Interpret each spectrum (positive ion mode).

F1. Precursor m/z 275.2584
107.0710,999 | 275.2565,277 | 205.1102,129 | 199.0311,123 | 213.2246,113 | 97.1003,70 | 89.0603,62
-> [M+H]+ of C16H34O3; probably 2-(2-dodecoxyethoxy)ethanol, CCCCCCCCCCCCOCCOCCO or a near isomer. Class: Organooxygen compounds. Retention 6.6 min.
Peaks: 97.1003 C7H13+; 107.0710 C4H11O3+; 275.2565 precursor
Possible structures for C16H34O3 [M+H]+ (probability): 2-(2-dodecoxyethoxy)ethanol, CCCCCCCCCCCCOCCOCCO (0.77); something else (0.23)

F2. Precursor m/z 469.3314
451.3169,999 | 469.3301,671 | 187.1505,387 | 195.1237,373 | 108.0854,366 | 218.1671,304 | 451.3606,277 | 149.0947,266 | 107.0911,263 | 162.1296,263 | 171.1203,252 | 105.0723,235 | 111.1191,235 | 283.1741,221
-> The ion is C30H45O4+. Some main peaks are unassigned, so the spectrum may be mixed. Retention 6.7 min.

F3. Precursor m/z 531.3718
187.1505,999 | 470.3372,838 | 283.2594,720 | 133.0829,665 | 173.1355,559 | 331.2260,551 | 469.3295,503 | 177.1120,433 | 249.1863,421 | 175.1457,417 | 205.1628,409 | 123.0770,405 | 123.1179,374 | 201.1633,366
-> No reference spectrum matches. No formula scored well. By mass alone: 123.1179 C9H15+. Retention 6.7 min.

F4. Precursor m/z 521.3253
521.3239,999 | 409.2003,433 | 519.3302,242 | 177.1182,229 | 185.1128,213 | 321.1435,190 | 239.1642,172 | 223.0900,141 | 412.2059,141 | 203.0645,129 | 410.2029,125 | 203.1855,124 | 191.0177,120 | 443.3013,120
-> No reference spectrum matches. No formula scored well. Retention 7.0 min.

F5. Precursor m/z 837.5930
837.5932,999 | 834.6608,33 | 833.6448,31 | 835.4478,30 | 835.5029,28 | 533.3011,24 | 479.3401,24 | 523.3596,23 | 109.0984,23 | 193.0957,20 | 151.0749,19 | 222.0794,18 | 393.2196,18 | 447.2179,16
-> Tentative composition C42H86NaO14+. Another ion of the same compound would help confirm this. Retention 7.7 min.

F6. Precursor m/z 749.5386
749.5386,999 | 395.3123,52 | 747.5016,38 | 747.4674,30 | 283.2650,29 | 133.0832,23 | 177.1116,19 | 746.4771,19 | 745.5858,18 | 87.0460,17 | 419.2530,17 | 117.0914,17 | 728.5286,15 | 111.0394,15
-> Tentative composition C38H78NaO12+. Another ion of the same compound would help confirm this. Retention 7.7 min.

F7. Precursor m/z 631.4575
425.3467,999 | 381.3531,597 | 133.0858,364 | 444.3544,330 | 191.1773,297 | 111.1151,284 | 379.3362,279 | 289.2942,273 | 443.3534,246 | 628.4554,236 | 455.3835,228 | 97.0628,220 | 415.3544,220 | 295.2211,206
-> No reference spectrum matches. No formula scored well. Retention 7.8 min.

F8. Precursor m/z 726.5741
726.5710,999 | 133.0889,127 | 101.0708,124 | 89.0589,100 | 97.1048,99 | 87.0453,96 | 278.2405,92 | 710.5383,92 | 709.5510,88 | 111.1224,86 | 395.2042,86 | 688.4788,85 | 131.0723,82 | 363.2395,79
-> Tentative composition C38H80NO11+. This scan alone may not settle the call. Retention 7.8 min.

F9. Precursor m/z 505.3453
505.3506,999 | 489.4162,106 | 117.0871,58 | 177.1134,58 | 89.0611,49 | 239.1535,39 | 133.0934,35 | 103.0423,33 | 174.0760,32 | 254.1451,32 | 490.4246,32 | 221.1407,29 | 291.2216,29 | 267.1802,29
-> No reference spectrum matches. No formula scored well. Retention 7.9 min.

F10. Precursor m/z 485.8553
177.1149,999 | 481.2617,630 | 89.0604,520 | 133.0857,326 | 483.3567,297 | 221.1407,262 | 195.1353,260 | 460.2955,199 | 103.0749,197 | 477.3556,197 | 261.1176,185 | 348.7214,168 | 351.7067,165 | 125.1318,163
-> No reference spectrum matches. No formula scored well. By mass alone: 125.1318 C9H17+, 89.0604 C4H9O2+. Retention 8.2 min.

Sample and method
Source: Homo sapiens
Mass spectrometer: maXis
Preparation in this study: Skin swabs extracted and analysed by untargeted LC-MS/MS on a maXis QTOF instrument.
Clinical group: psoriasis
Material: skin swab
Data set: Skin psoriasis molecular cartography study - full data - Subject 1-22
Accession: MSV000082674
